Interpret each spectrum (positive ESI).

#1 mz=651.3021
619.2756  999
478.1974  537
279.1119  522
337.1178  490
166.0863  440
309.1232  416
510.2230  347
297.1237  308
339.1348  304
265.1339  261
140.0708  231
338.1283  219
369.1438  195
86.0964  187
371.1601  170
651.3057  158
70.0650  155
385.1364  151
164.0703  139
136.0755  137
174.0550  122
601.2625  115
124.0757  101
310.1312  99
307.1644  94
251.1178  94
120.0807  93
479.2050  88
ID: Likely formula C34H42N4O9 ([M+H]+, ion C34H43N4O9+). Class: Tetrapyrroles and derivatives. Confidence 0.79. tR 4.7 min.
Peak assignments: 651.3057 precursor; 619.2756 C33H39N4O8+ (loss of CH4O); 510.2230 C27H32N3O7+; 479.2050 C28H31O7+; 478.1974 C26H28N3O6+; 371.1601 C20H23N2O5+; 369.1438 C20H21N2O5+; 339.1348 C19H19N2O4+; 338.1283 C22H16N3O+; 337.1178 C19H17N2O4+; 309.1232 C18H17N2O3+; 307.1644 C16H23N2O4+; 297.1237 C17H17N2O3+; 279.1119 C17H15N2O2+; 265.1339 C17H17N2O+; 251.1178 C16H15N2O+; 174.0550 C10H8NO2+; 166.0863 C9H12NO2+; 164.0703 C9H10NO2+; 140.0708 C7H10NO2+; 136.0755 C8H10NO+; 124.0757 C7H10NO+; 120.0807 C8H10N+; 86.0964 C5H12N+; 70.0650 C4H8N+
Structure candidates for C34H42N4O9 [M+H]+, most likely first: COC(=O)C1C(=O)c2c([nH]c(CC3NC(=O)C(C)=C3CCO)c2C)C1c1[nH]c(CC2NC(=O)C(CCO)=C2C)c(C)c1CCC(=O)O (in silico) (6%); COC(=O)C1C(=O)c2c([nH]c(Cc3[nH]c(C=O)c(C)c3CCO)c2C)C1c1[nH]c(CC2NC(=O)C(CO)C2C)c(C)c1CCC(=O)O (in silico) (4%); something else (90%)

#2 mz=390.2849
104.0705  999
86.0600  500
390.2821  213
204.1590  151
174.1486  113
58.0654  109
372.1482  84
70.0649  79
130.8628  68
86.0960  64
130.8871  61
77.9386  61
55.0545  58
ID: Ion formula probably C20H40NO6+. This scan alone may not settle the call. Confidence 0.88. tR 4.7 min.
Peak assignments: 390.2821 precursor; 204.1590 C10H22NO3+; 174.1486 C9H20NO2+; 104.0705 C4H10NO2+; 86.0960 C5H12N+; 86.0600 C4H8NO+; 70.0649 C4H8N+; 58.0654 C3H8N+; 55.0545 C4H7+

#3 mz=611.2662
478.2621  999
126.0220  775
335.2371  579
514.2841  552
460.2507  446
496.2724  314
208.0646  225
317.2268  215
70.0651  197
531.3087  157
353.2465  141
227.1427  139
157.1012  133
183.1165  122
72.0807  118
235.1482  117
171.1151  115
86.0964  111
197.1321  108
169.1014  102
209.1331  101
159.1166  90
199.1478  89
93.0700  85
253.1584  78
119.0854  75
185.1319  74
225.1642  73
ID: Likely formula C26H43NO10S2 ([M+NH4]+, ion C26H47N2O10S2+). Confidence 0.84. tR 4.7 min.
Peak assignments: 531.3087 C26H47N2O7S+ (loss of SO3); 514.2841 C26H44NO7S+ (loss of H3NO3S); 227.1427 C16H19O+; 225.1642 C17H21+; 209.1331 C16H17+; 208.0646 C7H14NO4S+; 199.1478 C15H19+; 197.1321 C15H17+; 185.1319 C14H17+; 183.1165 C14H15+; 169.1014 C13H13+; 159.1166 C12H15+; 157.1012 C12H13+; 126.0220 C2H8NO3S+; 119.0854 C9H11+; 93.0700 C7H9+; 86.0964 C5H12N+; 72.0807 C4H10N+; 70.0651 C4H8N+
Structure candidates for C26H43NO10S2 [M+NH4]+, most likely first: CC(CCC(=O)NCCS(=O)(=O)O)C1CCC2C3C(=O)CC4CC(OS(=O)(=O)O)CCC4(C)C3CC(O)C12C (in silico) (6%); CC(CCC(=O)NCCS(=O)(=O)O)C1CCC2C3C(OS(=O)(=O)O)CC4CC(=O)CCC4(C)C3CC(O)C12C (in silico) (4%); something else (90%)

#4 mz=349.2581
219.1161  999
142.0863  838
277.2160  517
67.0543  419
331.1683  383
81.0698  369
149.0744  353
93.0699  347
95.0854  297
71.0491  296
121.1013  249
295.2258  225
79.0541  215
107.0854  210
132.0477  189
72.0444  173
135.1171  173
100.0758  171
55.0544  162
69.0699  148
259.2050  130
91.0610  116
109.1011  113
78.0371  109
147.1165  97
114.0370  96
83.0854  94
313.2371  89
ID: Likely formula C18H36O6 ([M+H]+, ion C18H37O6+). Class: Fatty Acyls. Confidence 0.90. tR 4.8 min.
Peak assignments: 313.2371 C18H33O4+ (loss of 2 H2O); 295.2258 C18H31O3+ (loss of 3 H2O); 277.2160 C18H29O2+ (loss of H8O4); 259.2050 C18H27O+ (loss of H10O5); 147.1165 C11H15+; 135.1171 C10H15+; 121.1013 C9H13+; 109.1011 C8H13+; 107.0854 C8H11+; 95.0854 C7H11+; 93.0699 C7H9+; 83.0854 C6H11+; 81.0698 C6H9+; 79.0541 C6H7+; 71.0491 C4H7O+; 69.0699 C5H9+; 67.0543 C5H7+; 55.0544 C4H7+
Structure candidates for C18H36O6 [M+H]+, most likely first: 9,10,12,13-Tetrahydroxyoctadecanoic acid, CCCCCC(O)C(O)CC(O)C(O)CCCCCCCC(=O)O (18%); O=C(O)CCCCCCCC(O)CCC(O)C(O)CCCCCO (in silico) (5%); something else (77%)

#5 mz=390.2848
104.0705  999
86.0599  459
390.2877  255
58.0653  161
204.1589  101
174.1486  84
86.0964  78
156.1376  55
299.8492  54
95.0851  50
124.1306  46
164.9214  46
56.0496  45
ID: Ion formula probably C20H40NO6+. This scan alone may not settle the call. Confidence 0.88. tR 4.8 min.
Peak assignments: 390.2877 precursor; 204.1589 C10H22NO3+; 174.1486 C9H20NO2+; 156.1376 C9H18NO+; 104.0705 C4H10NO2+; 95.0851 C7H11+; 86.0964 C5H12N+; 86.0599 C4H8NO+; 58.0653 C3H8N+; 56.0496 C3H6N+

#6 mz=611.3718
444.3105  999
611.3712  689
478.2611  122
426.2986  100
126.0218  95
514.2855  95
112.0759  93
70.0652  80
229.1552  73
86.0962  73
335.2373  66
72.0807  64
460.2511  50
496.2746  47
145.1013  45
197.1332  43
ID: Fragments with one fitting formula: 112.0759 C6H10NO+, 86.0962 C5H12N+, 72.0807 C4H10N+, 70.0652 C4H8N+. Formula: undetermined. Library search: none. tR 4.9 min.

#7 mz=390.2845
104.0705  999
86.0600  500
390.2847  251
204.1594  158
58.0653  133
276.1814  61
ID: Ion formula probably C20H40NO6+. This scan alone may not settle the call. Confidence 0.70. tR 4.9 min.
Peak assignments: 390.2847 precursor; 276.1814 C13H26NO5+; 204.1594 C10H22NO3+; 104.0705 C4H10NO2+; 86.0600 C4H8NO+; 58.0653 C3H8N+

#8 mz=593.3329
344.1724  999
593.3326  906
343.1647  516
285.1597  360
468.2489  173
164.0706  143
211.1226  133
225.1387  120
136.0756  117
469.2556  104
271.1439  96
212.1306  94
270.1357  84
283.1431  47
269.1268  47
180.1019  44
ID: Likely formula C33H44N4O6 ([M+H]+, ion C33H45N4O6+). Class: Tetrapyrroles and derivatives. Confidence 0.74. tR 4.9 min.
Peak assignments: 593.3326 precursor; 469.2556 C26H35N3O5+•; 468.2489 C26H34N3O5+; 344.1724 C19H24N2O4+•; 343.1647 C19H23N2O4+; 285.1597 C17H21N2O2+; 283.1431 C17H19N2O2+; 271.1439 C16H19N2O2+; 225.1387 C15H17N2+; 211.1226 C14H15N2+; 180.1019 C10H14NO2+; 164.0706 C9H10NO2+; 136.0756 C8H10NO+
Structure candidates for C33H44N4O6 [M+H]+, most likely first: CCC1=C(C)C(CC2=NC(=Cc3[nH]c(CC4NC(=O)C(C)C4CC)c(C)c3CCC(=O)O)C(CCC(=O)O)=C2C)NC1=O (in silico) (17%); something else (83%)

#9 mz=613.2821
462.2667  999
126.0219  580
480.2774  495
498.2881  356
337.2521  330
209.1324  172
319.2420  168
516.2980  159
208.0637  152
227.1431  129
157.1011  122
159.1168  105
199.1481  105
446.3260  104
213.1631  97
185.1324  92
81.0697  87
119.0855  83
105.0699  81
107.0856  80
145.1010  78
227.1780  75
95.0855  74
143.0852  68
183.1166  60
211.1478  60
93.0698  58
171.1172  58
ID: Composition C26H49N2O10S2+; not identified further. Class: Steroids and steroid derivatives. Confidence 0.97. tR 4.9 min.
Peak assignments: 516.2980 C26H46NO7S+ (loss of H3NO3S); 227.1431 C16H19O+; 213.1631 C16H21+; 211.1478 C16H19+; 208.0637 C7H14NO4S+; 199.1481 C15H19+; 185.1324 C14H17+; 183.1166 C14H15+; 171.1172 C13H15+; 159.1168 C12H15+; 157.1011 C12H13+; 145.1010 C11H13+; 143.0852 C11H11+; 126.0219 C2H8NO3S+; 119.0855 C9H11+; 107.0856 C8H11+; 105.0699 C8H9+; 95.0855 C7H11+; 93.0698 C7H9+; 81.0697 C6H9+

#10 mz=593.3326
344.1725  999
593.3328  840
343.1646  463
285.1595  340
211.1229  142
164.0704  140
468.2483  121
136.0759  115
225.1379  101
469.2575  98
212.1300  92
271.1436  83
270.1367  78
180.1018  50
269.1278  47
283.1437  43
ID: Likely formula C33H44N4O6 ([M+H]+, ion C33H45N4O6+). Class: Tetrapyrroles and derivatives. Confidence 0.74. tR 4.9 min.
Peak assignments: 593.3328 precursor; 469.2575 C28H37O6+; 468.2483 C26H34N3O5+; 344.1725 C19H24N2O4+•; 343.1646 C19H23N2O4+; 285.1595 C17H21N2O2+; 283.1437 C17H19N2O2+; 271.1436 C16H19N2O2+; 269.1278 C16H17N2O2+; 225.1379 C15H17N2+; 211.1229 C14H15N2+; 180.1018 C10H14NO2+; 164.0704 C9H10NO2+; 136.0759 C8H10NO+
Structure candidates for C33H44N4O6 [M+H]+, most likely first: CCC1=C(C)C(CC2=NC(=Cc3[nH]c(CC4NC(=O)C(C)C4CC)c(C)c3CCC(=O)O)C(CCC(=O)O)=C2C)NC1=O (in silico) (17%); something else (83%)

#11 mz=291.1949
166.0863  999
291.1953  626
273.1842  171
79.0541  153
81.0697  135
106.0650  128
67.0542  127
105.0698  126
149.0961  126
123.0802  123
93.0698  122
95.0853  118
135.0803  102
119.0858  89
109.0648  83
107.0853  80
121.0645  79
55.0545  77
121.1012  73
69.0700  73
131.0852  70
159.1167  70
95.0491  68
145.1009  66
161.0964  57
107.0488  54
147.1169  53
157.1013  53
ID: Composition C18H27O3+; not identified further. Confidence 0.97. tR 5.0 min.
Peak assignments: 291.1953 precursor; 273.1842 C18H25O2+ (loss of H2O); 161.0964 C11H13O+; 159.1167 C12H15+; 157.1013 C12H13+; 149.0961 C10H13O+; 147.1169 C11H15+; 145.1009 C11H13+; 135.0803 C9H11O+; 131.0852 C10H11+; 123.0802 C8H11O+; 121.1012 C9H13+; 121.0645 C8H9O+; 119.0858 C9H11+; 109.0648 C7H9O+; 107.0853 C8H11+; 107.0488 C7H7O+; 105.0698 C8H9+; 95.0853 C7H11+; 95.0491 C6H7O+; 93.0698 C7H9+; 81.0697 C6H9+; 79.0541 C6H7+; 69.0700 C5H9+; 67.0542 C5H7+; 55.0545 C4H7+

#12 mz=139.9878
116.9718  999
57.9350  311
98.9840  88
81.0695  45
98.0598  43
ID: Likely inorganic or metal-containing ion. Confidence 0.80. tR 5.0 min.

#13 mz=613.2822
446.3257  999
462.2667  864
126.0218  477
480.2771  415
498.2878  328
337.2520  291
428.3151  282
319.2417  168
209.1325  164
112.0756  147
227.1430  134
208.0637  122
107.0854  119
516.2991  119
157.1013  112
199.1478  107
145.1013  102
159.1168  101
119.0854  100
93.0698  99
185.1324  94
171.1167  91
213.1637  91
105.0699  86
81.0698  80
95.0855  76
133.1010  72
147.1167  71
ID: Composition C26H49N2O10S2+; not identified further. tR 5.0 min.

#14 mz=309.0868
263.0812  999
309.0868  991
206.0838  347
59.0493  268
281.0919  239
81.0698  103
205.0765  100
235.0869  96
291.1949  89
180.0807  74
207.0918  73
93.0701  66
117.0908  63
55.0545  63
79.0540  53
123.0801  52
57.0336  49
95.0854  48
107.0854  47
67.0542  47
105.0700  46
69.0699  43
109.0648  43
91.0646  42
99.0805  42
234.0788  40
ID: [M+H]+ of C17H12N2O4, probably Flazin, O=C(O)c1cc2c([nH]c3ccccc32)c(-c2ccc(CO)o2)n1. Class: Harmala alkaloids. Confidence 0.72. tR 5.0 min.
Peak assignments: 309.0868 precursor; 281.0919 C16H13N2O3+ (loss of CO); 263.0812 C16H11N2O2+ (loss of CH2O2); 235.0869 C15H11N2O+ (loss of C2H2O3); 207.0918 C14H11N2+; 206.0838 C14H10N2+•; 205.0765 C14H9N2+; 180.0807 C13H10N+; 79.0540 C6H7+; 67.0542 C5H7+; 57.0336 C3H5O+
Structure candidates for C17H12N2O4 [M+H]+, most likely first: Flazin, O=C(O)c1cc2c([nH]c3ccccc32)c(-c2ccc(CO)o2)n1 (72%); something else (28%)

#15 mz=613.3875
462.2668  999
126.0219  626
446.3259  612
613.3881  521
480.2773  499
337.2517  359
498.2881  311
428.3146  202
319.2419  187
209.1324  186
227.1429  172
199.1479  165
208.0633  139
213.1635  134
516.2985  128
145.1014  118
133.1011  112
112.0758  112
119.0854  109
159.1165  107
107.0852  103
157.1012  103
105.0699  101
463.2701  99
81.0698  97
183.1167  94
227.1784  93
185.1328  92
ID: Ion formula probably C32H57N2O7S+. Confidence 0.51. tR 5.0 min.
Peak assignments: 613.3881 precursor; 516.2985 C26H46NO7S+ (loss of C6H11N); 498.2881 C26H44NO6S+; 480.2773 C26H42NO5S+; 446.3259 C27H44NO4+; 428.3146 C27H42NO3+; 227.1784 C17H23+; 227.1429 C16H19O+; 213.1635 C16H21+; 208.0633 C7H14NO4S+; 199.1479 C15H19+; 185.1328 C14H17+; 183.1167 C14H15+; 159.1165 C12H15+; 157.1012 C12H13+; 145.1014 C11H13+; 133.1011 C10H13+; 126.0219 C2H8NO3S+; 119.0854 C9H11+; 112.0758 C6H10NO+; 107.0852 C8H11+; 105.0699 C8H9+; 81.0698 C6H9+

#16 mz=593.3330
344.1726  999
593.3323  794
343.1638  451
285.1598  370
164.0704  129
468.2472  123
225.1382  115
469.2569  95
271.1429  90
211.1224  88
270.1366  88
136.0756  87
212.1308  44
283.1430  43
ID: Likely formula C33H44N4O6 ([M+H]+, ion C33H45N4O6+). Class: Tetrapyrroles and derivatives. Confidence 0.73. tR 5.0 min.
Peak assignments: 593.3323 precursor; 468.2472 C26H34N3O5+; 344.1726 C19H24N2O4+•; 343.1638 C19H23N2O4+; 285.1598 C17H21N2O2+; 283.1430 C17H19N2O2+; 271.1429 C16H19N2O2+; 225.1382 C15H17N2+; 211.1224 C14H15N2+; 164.0704 C9H10NO2+; 136.0756 C8H10NO+
Structure candidates for C33H44N4O6 [M+H]+, most likely first: CCC1=C(C)C(CC2=NC(=Cc3[nH]c(CC4NC(=O)C(C)C4CC)c(C)c3CCC(=O)O)C(CCC(=O)O)=C2C)NC1=O (in silico) (17%); something else (83%)

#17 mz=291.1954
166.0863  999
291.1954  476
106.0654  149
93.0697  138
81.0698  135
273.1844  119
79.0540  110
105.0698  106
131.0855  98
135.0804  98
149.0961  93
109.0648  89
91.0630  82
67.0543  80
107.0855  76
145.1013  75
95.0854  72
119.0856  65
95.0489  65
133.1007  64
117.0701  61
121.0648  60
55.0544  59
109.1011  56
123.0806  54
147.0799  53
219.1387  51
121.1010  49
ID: Composition C18H27O3+; not identified further. Some main peaks are unassigned, so the spectrum may be mixed. tR 5.0 min.

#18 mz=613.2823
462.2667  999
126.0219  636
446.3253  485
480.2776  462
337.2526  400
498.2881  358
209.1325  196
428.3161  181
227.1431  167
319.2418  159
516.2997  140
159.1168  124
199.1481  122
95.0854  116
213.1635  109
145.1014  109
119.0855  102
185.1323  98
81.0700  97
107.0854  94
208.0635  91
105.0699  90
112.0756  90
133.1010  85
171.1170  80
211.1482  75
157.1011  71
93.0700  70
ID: Composition C26H49N2O10S2+; not identified further. Class: Steroids and steroid derivatives. Confidence 0.97. tR 5.0 min.
Peak assignments: 516.2997 C26H46NO7S+ (loss of H3NO3S); 227.1431 C16H19O+; 213.1635 C16H21+; 211.1482 C16H19+; 208.0635 C7H14NO4S+; 199.1481 C15H19+; 185.1323 C14H17+; 171.1170 C13H15+; 159.1168 C12H15+; 157.1011 C12H13+; 145.1014 C11H13+; 133.1010 C10H13+; 126.0219 C2H8NO3S+; 119.0855 C9H11+; 112.0756 C6H10NO+; 107.0854 C8H11+; 105.0699 C8H9+; 95.0854 C7H11+; 93.0700 C7H9+; 81.0700 C6H9+

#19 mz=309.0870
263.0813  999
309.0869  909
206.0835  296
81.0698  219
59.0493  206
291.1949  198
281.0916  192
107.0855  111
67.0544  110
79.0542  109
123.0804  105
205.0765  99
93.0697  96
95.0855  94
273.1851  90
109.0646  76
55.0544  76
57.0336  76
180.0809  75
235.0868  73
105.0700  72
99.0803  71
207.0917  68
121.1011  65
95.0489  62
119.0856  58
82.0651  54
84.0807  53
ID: [M+H]+ of C17H12N2O4, probably Flazin, O=C(O)c1cc2c([nH]c3ccccc32)c(-c2ccc(CO)o2)n1. Class: Harmala alkaloids. Confidence 0.71. tR 5.0 min.
Peak assignments: 309.0869 precursor; 281.0916 C16H13N2O3+ (loss of CO); 263.0813 C16H11N2O2+ (loss of CH2O2); 235.0868 C15H11N2O+ (loss of C2H2O3); 207.0917 C14H11N2+; 206.0835 C14H10N2+•; 205.0765 C14H9N2+; 180.0809 C13H10N+; 95.0489 C6H7O+; 79.0542 C6H7+; 67.0544 C5H7+; 57.0336 C3H5O+
Structure candidates for C17H12N2O4 [M+H]+, most likely first: Flazin, O=C(O)c1cc2c([nH]c3ccccc32)c(-c2ccc(CO)o2)n1 (71%); something else (29%)

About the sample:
Source: Mus musculus
Instrument: Q Exactive
Extract: 70% methanol
Material: feces
Genotype: heterozygous Baat knockout
Data set: BAAT knockout mouse metabolome
Keywords: Mouse, bile acid, BAAT
